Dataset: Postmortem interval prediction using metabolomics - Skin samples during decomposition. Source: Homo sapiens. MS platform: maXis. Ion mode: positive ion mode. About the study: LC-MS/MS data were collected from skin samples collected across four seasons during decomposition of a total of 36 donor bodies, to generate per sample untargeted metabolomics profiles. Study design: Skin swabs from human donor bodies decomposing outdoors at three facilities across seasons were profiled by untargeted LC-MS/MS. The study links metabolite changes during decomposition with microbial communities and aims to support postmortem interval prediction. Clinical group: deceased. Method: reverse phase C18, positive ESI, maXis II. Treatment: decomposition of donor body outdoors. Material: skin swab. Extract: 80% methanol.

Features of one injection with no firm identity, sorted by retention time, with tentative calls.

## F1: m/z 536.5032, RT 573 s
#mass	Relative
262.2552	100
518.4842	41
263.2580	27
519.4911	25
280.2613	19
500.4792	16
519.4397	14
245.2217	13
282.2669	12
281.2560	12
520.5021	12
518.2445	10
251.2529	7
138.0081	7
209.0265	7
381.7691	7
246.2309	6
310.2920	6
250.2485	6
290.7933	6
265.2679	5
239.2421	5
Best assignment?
Probably Cer 34:2;O2, C34H65NO3, as [M+H]+. Some main peaks are unassigned, so the spectrum may be mixed.

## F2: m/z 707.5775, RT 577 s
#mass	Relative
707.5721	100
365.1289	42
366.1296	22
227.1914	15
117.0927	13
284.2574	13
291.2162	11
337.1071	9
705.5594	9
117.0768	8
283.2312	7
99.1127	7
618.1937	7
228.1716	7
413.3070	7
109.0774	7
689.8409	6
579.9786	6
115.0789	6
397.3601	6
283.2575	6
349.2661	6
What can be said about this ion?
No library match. Formula: undetermined. By mass alone: 117.0927 C6H13O2+, 109.0774 C6H9N2+.

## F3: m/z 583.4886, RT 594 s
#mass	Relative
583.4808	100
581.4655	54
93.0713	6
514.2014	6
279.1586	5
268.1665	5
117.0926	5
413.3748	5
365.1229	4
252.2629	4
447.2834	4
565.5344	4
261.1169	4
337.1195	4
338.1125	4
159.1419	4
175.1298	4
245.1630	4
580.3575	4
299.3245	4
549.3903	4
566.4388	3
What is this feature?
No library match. Formula: undetermined. By mass alone: 117.0926 C6H13O2+, 93.0713 C7H9+.
